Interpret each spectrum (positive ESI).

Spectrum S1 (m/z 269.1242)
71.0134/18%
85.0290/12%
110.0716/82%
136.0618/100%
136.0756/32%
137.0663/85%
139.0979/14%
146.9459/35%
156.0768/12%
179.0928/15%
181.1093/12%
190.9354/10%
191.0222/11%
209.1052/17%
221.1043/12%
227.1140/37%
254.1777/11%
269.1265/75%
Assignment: Neutral losses: C2H2O to 227.1140. By mass alone: 156.0768 C6H10N3O2+, 139.0979 C6H11N4+, 136.0756 C8H10NO+, 136.0618 C5H6N5+, 110.0716 C5H8N3+. Retention time: 108 s.

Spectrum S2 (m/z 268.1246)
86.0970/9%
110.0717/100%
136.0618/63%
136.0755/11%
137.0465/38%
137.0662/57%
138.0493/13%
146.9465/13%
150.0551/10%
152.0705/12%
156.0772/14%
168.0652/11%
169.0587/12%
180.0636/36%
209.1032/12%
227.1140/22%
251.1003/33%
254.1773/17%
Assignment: By mass alone: 136.0618 C5H6N5+, 110.0717 C5H8N3+. Retention time: 114 s.

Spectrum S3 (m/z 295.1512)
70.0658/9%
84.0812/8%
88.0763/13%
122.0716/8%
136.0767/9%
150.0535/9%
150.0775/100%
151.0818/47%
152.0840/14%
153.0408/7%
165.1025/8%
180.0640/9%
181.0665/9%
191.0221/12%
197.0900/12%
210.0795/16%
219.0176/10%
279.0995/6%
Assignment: By mass alone: 165.1025 C9H13N2O+, 150.0775 C6H8N5+, 122.0716 C6H8N3+, 88.0763 C4H10NO+, 84.0812 C5H10N+, 70.0658 C4H8N+. Retention time: 125 s.

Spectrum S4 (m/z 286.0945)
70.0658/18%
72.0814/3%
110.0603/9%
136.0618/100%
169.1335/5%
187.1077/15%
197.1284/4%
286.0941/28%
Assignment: By mass alone: 169.1335 C9H17N2O+, 136.0618 C5H6N5+, 110.0603 C6H8NO+, 70.0658 C4H8N+. Retention time: 130 s.

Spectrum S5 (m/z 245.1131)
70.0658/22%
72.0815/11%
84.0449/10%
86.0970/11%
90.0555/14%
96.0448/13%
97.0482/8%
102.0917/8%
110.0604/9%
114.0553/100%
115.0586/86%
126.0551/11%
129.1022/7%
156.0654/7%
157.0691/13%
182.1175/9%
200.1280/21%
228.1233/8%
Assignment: Ion formula probably C10H17N2O5+. This ion alone may not settle the call. Retention time: 133 s.
Annotated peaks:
- 70.0658 C4H8N+
- 72.0815 C4H10N+
- 84.0449 C4H6NO+
- 86.0970 C5H12N+
- 90.0555 C3H8NO2+
- 96.0448 C5H6NO+
- 102.0917 C5H12NO+
- 110.0604 C6H8NO+
- 114.0553 C5H8NO2+
- 126.0551 C6H8NO2+
- 129.1022 C6H13N2O+
- 156.0654 C7H10NO3+ loss of C3H7NO2

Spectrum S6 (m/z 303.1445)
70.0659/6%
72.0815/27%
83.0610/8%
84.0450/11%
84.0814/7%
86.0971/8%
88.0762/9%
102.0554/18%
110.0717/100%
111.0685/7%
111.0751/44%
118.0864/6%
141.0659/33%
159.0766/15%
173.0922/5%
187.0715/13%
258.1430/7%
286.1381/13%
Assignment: By mass alone: 173.0922 C7H13N2O3+, 159.0766 C6H11N2O3+, 141.0659 C6H9N2O2+, 118.0864 C5H12NO2+, 110.0717 C5H8N3+, 102.0554 C4H8NO2+, 88.0762 C4H10NO+, 86.0971 C5H12N+, 84.0814 C5H10N+, 84.0450 C4H6NO+, 83.0610 C4H7N2+. Retention time: 139 s.

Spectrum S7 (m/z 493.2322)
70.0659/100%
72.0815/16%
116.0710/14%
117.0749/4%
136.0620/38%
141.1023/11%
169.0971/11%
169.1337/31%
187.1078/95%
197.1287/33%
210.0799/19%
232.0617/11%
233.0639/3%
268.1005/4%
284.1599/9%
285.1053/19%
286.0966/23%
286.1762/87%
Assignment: By mass alone: 169.1337 C9H17N2O+, 169.0971 C8H13N2O2+, 141.1023 C7H13N2O+, 136.0620 C5H6N5+, 116.0710 C5H10NO2+, 72.0815 C4H10N+. Retention time: 140 s.

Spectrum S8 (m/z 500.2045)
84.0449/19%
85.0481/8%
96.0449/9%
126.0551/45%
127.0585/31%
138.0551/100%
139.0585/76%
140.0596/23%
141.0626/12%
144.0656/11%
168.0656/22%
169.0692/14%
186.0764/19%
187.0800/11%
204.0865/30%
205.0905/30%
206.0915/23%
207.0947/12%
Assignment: By mass alone: 168.0656 C8H10NO3+, 144.0656 C6H10NO3+, 138.0551 C7H8NO2+, 126.0551 C6H8NO2+, 96.0449 C5H6NO+, 84.0449 C4H6NO+. Retention time: 167 s.

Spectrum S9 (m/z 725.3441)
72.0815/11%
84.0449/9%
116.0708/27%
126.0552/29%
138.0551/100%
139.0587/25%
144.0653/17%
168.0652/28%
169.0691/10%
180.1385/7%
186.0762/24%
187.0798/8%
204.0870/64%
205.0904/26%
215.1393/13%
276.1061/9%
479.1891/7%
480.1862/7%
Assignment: By mass alone: 144.0653 C6H10NO3+, 138.0551 C7H8NO2+, 126.0552 C6H8NO2+, 116.0708 C5H10NO2+, 84.0449 C4H6NO+, 72.0815 C4H10N+. Retention time: 176 s.

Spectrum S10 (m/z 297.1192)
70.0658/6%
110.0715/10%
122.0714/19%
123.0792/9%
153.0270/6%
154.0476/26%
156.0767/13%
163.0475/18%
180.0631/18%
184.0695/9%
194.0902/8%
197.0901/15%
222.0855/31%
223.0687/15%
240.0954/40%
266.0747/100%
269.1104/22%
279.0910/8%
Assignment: By mass alone: 156.0767 C6H10N3O2+, 122.0714 C6H8N3+, 110.0715 C5H8N3+, 70.0658 C4H8N+. Retention time: 178 s.

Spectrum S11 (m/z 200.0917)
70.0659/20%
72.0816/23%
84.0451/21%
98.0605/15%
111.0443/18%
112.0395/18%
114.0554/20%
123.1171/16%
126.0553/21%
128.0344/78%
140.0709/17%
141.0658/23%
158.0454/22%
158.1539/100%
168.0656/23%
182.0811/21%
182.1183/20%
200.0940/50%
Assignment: Composition C9H14NO4+; not identified further. Retention time: 188 s.
Annotated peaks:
- 70.0659 C4H8N+
- 72.0816 C4H10N+
- 84.0451 C4H6NO+
- 98.0605 C5H8NO+
- 111.0443 C6H7O2+ loss of C3H7NO2
- 112.0395 C5H6NO2+ loss of C4H8O2
- 114.0554 C5H8NO2+ loss of C4H6O2
- 126.0553 C6H8NO2+ loss of C3H6O2
- 128.0344 C5H6NO3+ loss of C4H8O
- 140.0709 C7H10NO2+ loss of C2H4O2
- 158.0454 C6H8NO4+ loss of C3H6
- 168.0656 C8H10NO3+ loss of CH4O
- 182.0811 C9H12NO3+ loss of H2O
- 200.0940 C9H14NO4+ precursor

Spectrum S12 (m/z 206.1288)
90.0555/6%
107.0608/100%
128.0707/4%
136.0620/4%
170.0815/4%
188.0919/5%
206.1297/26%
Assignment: C11H16N3O+; most likely C11H15N3O as [M+H]+. No structure assigned. Retention time: 194 s.
Annotated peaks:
- 107.0608 C6H7N2+ loss of C5H9NO
- 206.1297 C11H16N3O+ precursor

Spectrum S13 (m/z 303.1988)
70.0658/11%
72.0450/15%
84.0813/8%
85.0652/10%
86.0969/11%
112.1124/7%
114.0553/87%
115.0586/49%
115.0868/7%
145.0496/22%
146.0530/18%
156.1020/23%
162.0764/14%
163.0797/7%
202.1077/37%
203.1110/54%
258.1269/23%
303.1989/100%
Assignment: By mass alone: 86.0969 C5H12N+, 85.0652 C5H9O+, 84.0813 C5H10N+, 72.0450 C3H6NO+, 70.0658 C4H8N+. Retention time: 216 s.

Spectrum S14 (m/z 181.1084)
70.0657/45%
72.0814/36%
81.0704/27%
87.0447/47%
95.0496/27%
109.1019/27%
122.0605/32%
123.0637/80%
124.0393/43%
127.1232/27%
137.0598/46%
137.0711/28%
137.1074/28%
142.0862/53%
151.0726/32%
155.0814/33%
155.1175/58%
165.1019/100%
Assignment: Composition C8H13N4O+; not identified further. This scan alone may not settle the call. Retention time: 217 s.

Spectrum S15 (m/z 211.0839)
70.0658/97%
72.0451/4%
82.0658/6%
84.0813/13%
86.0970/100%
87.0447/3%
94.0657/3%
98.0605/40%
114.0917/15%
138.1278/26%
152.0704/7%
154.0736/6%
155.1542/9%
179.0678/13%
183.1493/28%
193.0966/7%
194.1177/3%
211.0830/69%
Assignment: Neutral losses: C2H8NO4P to 70.0658. By mass alone: 152.0704 C8H10NO2+, 114.0917 C6H12NO+, 98.0605 C5H8NO+, 86.0970 C5H12N+, 84.0813 C5H10N+, 82.0658 C5H8N+, 70.0658 C4H8N+. Retention time: 232 s.

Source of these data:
Organism or sample type: Streptomyces scabies
Acquired on: Q Exactive
Run details: extract: methanol; medium: MYM; genotype: knockout
Project: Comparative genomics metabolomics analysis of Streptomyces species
